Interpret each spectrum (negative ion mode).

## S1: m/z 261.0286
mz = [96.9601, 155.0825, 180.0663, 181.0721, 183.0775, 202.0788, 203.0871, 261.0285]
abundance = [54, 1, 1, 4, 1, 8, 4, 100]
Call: Tentative composition C6H13O9S-. (p = 0.55). Retention 222 s. Energy setting: 30.
Peaks:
- 96.9601 HO4S-
- 181.0721 C6H13O6-
- 261.0285 C6H13O9S- precursor

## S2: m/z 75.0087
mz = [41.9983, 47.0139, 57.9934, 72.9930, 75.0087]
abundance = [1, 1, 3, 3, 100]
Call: Ion C2H3O3-, likely [M-H]- of C2H4O3; structure open. Retention 222 s. Energy setting: 30.

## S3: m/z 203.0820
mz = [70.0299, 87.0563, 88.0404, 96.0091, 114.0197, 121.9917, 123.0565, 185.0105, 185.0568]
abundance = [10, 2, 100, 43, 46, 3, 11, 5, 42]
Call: Small ions: 123.0565 C6H7N2O-, 96.0091 C4H2NO2-, 88.0404 C3H6NO2-, 70.0299 C3H4NO-. The spectrum may be mixed. Retention 225 s. Energy setting: 30.

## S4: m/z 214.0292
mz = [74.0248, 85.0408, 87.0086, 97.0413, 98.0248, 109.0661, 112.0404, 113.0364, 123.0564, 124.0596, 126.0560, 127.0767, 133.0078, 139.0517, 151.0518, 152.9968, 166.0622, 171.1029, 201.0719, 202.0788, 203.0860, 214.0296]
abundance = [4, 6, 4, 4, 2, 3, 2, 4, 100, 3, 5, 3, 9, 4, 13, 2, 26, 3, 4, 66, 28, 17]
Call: Tentative composition C7H8N3O3S-. (p = 0.51). Retention 224 s. Energy setting: 30.
Peaks:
- 85.0408 C3H5N2O-
- 123.0564 C6H7N2O-
- 126.0560 C6H8NO2-
- 133.0078 C3H5N2O2S-
- 139.0517 C6H7N2O2-
- 151.0518 C7H7N2O2-
- 166.0622 C7H8N3O2-
- 214.0296 C7H8N3O3S- precursor

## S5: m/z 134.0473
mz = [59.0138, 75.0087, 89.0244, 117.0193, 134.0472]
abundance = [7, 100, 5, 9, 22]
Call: Ion formula C5H4N5-; adduct and structure open. This scan alone may not settle the call. Some main peaks are unassigned, so the spectrum may be mixed. Retention 223 s. Energy setting: 30.

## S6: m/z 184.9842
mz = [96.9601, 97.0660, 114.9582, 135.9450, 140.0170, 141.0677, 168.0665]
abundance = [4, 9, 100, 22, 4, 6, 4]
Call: Likely inorganic or metal-containing ion. (p = 0.80). Retention 224 s. Energy setting: 30.

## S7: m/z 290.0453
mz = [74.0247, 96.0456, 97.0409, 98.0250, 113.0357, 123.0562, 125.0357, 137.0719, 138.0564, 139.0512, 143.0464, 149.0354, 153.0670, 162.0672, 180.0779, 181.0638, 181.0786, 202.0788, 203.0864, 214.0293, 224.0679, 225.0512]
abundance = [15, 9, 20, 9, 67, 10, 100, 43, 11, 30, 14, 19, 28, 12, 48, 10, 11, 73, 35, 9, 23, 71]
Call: Small ions: 153.0670 C7H9N2O2-, 143.0464 C5H7N2O3-, 139.0512 C6H7N2O2-, 138.0564 C7H8NO2-, 137.0719 C7H9N2O-, 125.0357 C5H5N2O2-, 123.0562 C6H7N2O-, 113.0357 C4H5N2O2-, 98.0250 C4H4NO2-, 97.0409 C4H5N2O-, 96.0456 C5H6NO-, 74.0247 C2H4NO2-. Retention 225 s. Energy setting: 30.

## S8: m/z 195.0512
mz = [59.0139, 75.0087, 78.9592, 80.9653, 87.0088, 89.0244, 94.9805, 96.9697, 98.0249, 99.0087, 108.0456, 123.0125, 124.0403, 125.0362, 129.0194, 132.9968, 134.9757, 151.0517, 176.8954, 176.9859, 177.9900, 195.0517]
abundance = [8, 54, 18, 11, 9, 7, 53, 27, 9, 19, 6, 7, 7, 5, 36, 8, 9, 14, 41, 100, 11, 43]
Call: Ion formula C6H11O7-; adduct and structure open. Some main peaks are unassigned, so the spectrum may be mixed. The spectrum may be mixed. Retention 222 s. Energy setting: 30.

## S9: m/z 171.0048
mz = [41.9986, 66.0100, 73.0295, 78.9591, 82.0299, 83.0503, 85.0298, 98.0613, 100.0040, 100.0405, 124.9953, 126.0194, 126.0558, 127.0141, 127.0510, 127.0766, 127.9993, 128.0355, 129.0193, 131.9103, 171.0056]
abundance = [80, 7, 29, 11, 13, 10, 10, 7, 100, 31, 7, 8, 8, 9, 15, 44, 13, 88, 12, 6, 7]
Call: Ion C5H3N2O5-, likely [M-H]- of C5H4N2O5; structure open. Retention 225 s. Energy setting: 30.

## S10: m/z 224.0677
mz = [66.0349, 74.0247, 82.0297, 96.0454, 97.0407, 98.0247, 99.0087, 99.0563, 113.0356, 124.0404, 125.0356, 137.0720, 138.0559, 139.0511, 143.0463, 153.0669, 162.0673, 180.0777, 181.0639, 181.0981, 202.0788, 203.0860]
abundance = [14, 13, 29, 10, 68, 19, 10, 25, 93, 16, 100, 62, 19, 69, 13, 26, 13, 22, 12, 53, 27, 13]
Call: Ion C9H10N3O4-, likely [M-H]- of C9H11N3O4; structure open. (p = 0.82). Retention 225 s. Energy setting: 30.
Peaks:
- 66.0349 C4H4N-
- 74.0247 C2H4NO2-
- 82.0297 C4H4NO-
- 96.0454 C5H6NO-
- 97.0407 C4H5N2O-
- 98.0247 C4H4NO2-
- 99.0087 C4H3O3-
- 99.0563 C4H7N2O-
- 113.0356 C4H5N2O2-
- 124.0404 C6H6NO2-
- 125.0356 C5H5N2O2-
- 137.0720 C7H9N2O-
- 138.0559 C7H8NO2-
- 139.0511 C6H7N2O2-
- 143.0463 C5H7N2O3-
- 153.0669 C7H9N2O2-
- 162.0673 C8H8N3O-
- 180.0777 C8H10N3O2-

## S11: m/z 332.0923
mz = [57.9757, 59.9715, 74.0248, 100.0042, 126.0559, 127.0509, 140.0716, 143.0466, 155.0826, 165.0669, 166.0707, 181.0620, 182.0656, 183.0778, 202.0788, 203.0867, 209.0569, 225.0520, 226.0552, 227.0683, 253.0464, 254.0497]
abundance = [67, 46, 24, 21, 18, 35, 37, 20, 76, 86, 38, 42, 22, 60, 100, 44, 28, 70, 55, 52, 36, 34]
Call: Small ions: 155.0826 C7H11N2O2-, 143.0466 C5H7N2O3-, 140.0716 C7H10NO2-, 127.0509 C5H7N2O2-, 126.0559 C6H8NO2-, 100.0042 C3H2NO3-, 74.0248 C2H4NO2-. Retention 223 s. Energy setting: 30.

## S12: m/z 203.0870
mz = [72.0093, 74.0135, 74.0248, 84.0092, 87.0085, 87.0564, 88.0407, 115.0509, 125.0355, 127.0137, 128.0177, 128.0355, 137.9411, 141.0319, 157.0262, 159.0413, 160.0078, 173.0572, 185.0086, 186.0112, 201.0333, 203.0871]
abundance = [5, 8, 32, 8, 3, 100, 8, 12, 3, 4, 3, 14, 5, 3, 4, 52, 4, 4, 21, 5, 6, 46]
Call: Small ions: 115.0509 C4H7N2O2-, 88.0407 C3H6NO2-, 87.0564 C3H7N2O-, 84.0092 C3H2NO2-, 74.0248 C2H4NO2-. Retention 222 s. Energy setting: 30.

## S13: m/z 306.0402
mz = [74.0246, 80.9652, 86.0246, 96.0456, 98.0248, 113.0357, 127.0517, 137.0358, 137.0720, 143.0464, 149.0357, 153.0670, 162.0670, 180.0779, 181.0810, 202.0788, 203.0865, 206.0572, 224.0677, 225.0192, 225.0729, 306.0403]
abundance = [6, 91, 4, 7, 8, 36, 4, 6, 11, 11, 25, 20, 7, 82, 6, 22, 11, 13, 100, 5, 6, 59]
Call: [M-H]- of C9H13N3O7S; a weak lead is N#CCCC(=O)NC(CS(=O)(=O)O)C(=O)NCC(=O)O or something close to it. Likely class: Carboxylic acids and derivatives. (p = 0.51). Retention 224 s. Energy setting: 30.
Ranked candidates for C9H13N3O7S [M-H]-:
- N#CCCC(=O)NC(CS(=O)(=O)O)C(=O)NCC(=O)O (51%)
- C#CC(N)C(=O)NC(CS(=O)(=O)O)C(=O)NCC(=O)O (in silico) (3%)
- other (46%)
Peaks:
- 74.0246 C2H4NO2-
- 80.9652 HO3S-
- 96.0456 C5H6NO-
- 98.0248 C4H4NO2-
- 113.0357 C4H5N2O2-
- 137.0358 C6H5N2O2-
- 137.0720 C7H9N2O-
- 143.0464 C5H7N2O3-
- 149.0357 C7H5N2O2-
- 153.0670 C7H9N2O2-
- 162.0670 C8H8N3O-
- 180.0779 C8H10N3O2-
- 206.0572 C9H8N3O3-
- 224.0677 C9H10N3O4-
- 225.0192 C5H9N2O6S-
- 306.0403 C9H12N3O7S- precursor

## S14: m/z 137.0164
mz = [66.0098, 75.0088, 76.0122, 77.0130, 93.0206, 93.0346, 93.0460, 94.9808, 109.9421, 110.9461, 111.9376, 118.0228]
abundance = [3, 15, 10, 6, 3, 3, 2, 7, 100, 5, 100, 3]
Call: Ion formula C8H6Cl-; adduct and structure open. May be an in-source fragment. Retention 224 s. Energy setting: 30.

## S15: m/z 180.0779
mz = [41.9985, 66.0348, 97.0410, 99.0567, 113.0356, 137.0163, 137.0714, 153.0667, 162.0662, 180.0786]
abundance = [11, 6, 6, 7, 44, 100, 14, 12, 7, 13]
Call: Ion C8H10N3O2-, likely [M-H]- of C8H11N3O2; structure open. Some main peaks are unassigned, so the spectrum may be mixed. Retention 224 s. Energy setting: 30.

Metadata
MS platform: Thermo Orbitrap Exploris 120
Sample metadata: run type: pooled QC; material: Tumor cells; chromatography: HILIC; ACQUITY UPLC BEH Amide (150 x 2.1 mm, 1.7 μm)
Data set: Comparative Untargeted Metabolomics of TIGAR-Knockout and Control HT29 CL.16E Cells
